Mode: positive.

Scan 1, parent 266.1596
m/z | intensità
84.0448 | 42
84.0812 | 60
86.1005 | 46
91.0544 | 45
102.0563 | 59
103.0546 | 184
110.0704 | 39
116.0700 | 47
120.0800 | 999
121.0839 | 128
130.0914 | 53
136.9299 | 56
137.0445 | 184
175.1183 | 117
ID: Fragments with one fitting formula: 84.0812 C5H10N+. Formula candidates: C11H24NO6+ (58% of fragment height). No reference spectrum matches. Eluted at 29 s.

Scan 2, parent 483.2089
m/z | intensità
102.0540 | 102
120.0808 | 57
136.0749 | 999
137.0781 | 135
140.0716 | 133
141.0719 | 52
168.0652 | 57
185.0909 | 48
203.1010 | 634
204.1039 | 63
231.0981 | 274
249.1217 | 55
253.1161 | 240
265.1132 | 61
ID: Fragments with one fitting formula: 168.0652 C8H10NO3+, 102.0540 C4H8NO2+. Formula: undetermined. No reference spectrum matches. Eluted at 45 s.

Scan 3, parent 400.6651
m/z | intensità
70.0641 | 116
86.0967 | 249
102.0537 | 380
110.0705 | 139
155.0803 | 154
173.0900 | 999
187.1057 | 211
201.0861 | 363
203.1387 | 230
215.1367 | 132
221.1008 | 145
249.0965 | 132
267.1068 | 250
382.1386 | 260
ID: Fragments with one fitting formula: 102.0537 C4H8NO2+, 86.0967 C5H12N+, 70.0641 C4H8N+. Often a marker: 86.0967 (leucine or isoleucine immonium); isomers are possible. Formula: undetermined. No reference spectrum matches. Eluted at 65 s.

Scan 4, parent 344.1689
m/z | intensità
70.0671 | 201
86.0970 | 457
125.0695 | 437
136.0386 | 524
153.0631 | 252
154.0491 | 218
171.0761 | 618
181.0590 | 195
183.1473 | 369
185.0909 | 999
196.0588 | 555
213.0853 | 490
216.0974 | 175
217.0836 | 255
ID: Fragments with one fitting formula: 154.0491 C7H8NO3+. Formula: undetermined. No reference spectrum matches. Eluted at 74 s.

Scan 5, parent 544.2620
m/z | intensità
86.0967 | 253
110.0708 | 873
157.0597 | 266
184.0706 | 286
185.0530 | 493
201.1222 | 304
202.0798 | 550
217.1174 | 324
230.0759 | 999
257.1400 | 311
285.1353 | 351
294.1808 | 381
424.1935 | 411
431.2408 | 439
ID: Fragments with one fitting formula: 157.0597 C6H9N2O3+, 86.0967 C5H12N+. Formula: undetermined. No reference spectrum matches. Eluted at 144 s.

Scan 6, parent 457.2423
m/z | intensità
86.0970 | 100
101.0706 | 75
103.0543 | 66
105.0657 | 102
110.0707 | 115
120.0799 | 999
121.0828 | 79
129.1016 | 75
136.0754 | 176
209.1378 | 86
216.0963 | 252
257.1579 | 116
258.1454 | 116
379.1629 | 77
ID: Fragments with one fitting formula: 136.0754 C8H10NO+, 103.0543 C8H7+, 101.0706 C4H9N2O+. Often a marker: 136.0754 (tyrosine immonium); isomers are possible. Formula: undetermined. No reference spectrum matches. Eluted at 164 s.

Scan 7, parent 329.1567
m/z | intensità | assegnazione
70.0658 | 123 | 
86.0958 | 133 | C5H12N+
110.0700 | 685 | C5H8N3+
111.0745 | 65 | 
122.0704 | 86 | C6H8N3+
129.1004 | 58 | 
136.0753 | 184 | C8H10NO+
167.0914 | 132 | 
169.1278 | 53 | 
178.0596 | 107 | C8H8N3O2+
183.1485 | 80 | C10H19N2O+
195.0860 | 172 | C8H11N4O2+
215.1383 | 999 | C10H19N2O3+
216.1429 | 115 | 
ID: Ion formula probably C12H21N6O5+. This spectrum alone may not be enough to confirm it. (p = 0.62). Eluted at 165 s.

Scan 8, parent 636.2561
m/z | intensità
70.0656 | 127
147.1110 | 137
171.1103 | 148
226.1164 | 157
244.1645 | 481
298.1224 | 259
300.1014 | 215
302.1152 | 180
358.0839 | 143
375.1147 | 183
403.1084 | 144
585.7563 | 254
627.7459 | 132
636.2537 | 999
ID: Fragments with one fitting formula: 147.1110 C6H15N2O2+, 70.0656 C4H8N+. Often a marker: 70.0656 (proline immonium); isomers are possible. Formula: undetermined. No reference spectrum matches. Eluted at 175 s.

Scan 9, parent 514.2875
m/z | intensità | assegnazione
70.0660 | 99 | 
84.0806 | 60 | C5H10N+
86.0953 | 80 | C5H12N+
110.0705 | 60 | C5H8N3+
120.0803 | 65 | 
136.0733 | 148 | C6H8N4+•
169.0951 | 65 | C8H13N2O2+
183.1462 | 68 | 
187.1063 | 999 | C8H15N2O3+
188.1091 | 124 | 
201.1250 | 85 | 
215.1014 | 261 | C9H15N2O4+
229.1537 | 80 | C11H21N2O3+
300.1902 | 91 | C14H26N3O4+
ID: Ion formula probably C23H40N5O8+. A better scan would help confirm this. (p = 0.68). Eluted at 178 s.

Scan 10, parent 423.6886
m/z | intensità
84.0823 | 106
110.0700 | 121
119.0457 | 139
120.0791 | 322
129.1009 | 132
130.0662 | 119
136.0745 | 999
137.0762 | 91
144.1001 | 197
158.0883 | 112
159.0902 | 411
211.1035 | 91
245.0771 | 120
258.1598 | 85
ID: Fragments with one fitting formula: 159.0902 C10H11N2+, 110.0700 C5H8N3+. Often a marker: 159.0902 (tryptophan immonium); isomers are possible. Formula: undetermined. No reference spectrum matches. Eluted at 186 s.

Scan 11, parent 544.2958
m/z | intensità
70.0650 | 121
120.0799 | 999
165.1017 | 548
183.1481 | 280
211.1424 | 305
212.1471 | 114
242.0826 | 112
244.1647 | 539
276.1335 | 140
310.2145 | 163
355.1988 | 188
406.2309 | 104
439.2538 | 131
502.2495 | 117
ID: Fragments with one fitting formula: 70.0650 C4H8N+. Formula: undetermined. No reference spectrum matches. Eluted at 190 s.

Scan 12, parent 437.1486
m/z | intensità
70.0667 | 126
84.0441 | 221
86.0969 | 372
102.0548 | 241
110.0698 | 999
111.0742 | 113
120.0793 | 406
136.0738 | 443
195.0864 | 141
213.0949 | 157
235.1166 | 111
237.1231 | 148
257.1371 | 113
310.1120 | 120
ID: Fragments with one fitting formula: 110.0698 C5H8N3+, 102.0548 C4H8NO2+, 84.0441 C4H6NO+. Often a marker: 110.0698 (histidine immonium), 84.0441 (glutamate or glutamine fragment); isomers are possible. Formula candidates: C19H25N4O6S+ (78% of fragment height). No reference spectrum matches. Eluted at 200 s.

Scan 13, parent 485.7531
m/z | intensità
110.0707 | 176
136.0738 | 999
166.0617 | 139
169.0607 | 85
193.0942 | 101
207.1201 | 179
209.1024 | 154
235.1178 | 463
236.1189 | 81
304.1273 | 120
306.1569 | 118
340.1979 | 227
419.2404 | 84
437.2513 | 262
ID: Formula: undetermined. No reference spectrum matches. Eluted at 202 s.

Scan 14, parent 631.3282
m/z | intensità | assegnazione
86.0970 | 491 | 
120.0797 | 134 | 
136.0734 | 140 | C6H8N4+•
226.1168 | 298 | C10H16N3O3+
229.1186 | 428 | C11H13N6+
229.1534 | 287 | C11H21N2O3+
230.1558 | 128 | 
233.1177 | 166 | C17H15N+•
258.1454 | 354 | 
286.1385 | 999 | C12H20N3O5+
287.1410 | 260 | 
346.1944 | 196 | C15H28N3O6+
399.2232 | 191 | 
470.2930 | 151 | 
ID: Ion formula probably C27H47N6O11+. (p = 0.53). Eluted at 218 s.
Chance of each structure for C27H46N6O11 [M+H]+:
- CC(C)CC(NC(=O)C(NC(=O)C(CC(=O)O)NC(=O)C(CC(C)C)NC(=O)CNC(=O)C(N)CC(=O)O)C(C)C)C(=O)O (in silico) (12%)
- something else (88%)

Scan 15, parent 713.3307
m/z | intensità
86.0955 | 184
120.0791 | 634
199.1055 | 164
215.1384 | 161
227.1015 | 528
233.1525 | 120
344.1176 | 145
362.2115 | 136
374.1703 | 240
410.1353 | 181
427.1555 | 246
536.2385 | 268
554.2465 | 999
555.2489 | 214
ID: Fragments with one fitting formula: 86.0955 C5H12N+. Often a marker: 86.0955 (leucine or isoleucine immonium); isomers are possible. Formula: undetermined. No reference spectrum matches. Eluted at 251 s.

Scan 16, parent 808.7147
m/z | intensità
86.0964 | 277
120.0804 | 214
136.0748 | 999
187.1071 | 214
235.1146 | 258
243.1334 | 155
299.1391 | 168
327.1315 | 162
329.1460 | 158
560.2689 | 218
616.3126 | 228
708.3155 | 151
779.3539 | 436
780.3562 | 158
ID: Fragments with one fitting formula: 86.0964 C5H12N+. Often a marker: 86.0964 (leucine or isoleucine immonium); isomers are possible. Formula: undetermined. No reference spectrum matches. Eluted at 263 s.

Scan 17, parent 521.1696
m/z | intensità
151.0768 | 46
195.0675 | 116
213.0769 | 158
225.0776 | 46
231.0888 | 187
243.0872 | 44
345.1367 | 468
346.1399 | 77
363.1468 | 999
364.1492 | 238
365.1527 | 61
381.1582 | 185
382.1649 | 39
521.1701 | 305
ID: Precursor loses C6H8O6 to 345.1367. Formula candidates: C23H29N4O8S+ (92% of fragment height). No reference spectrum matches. Eluted at 273 s.

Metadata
Organism: Mus musculus
MS platform: impact
Study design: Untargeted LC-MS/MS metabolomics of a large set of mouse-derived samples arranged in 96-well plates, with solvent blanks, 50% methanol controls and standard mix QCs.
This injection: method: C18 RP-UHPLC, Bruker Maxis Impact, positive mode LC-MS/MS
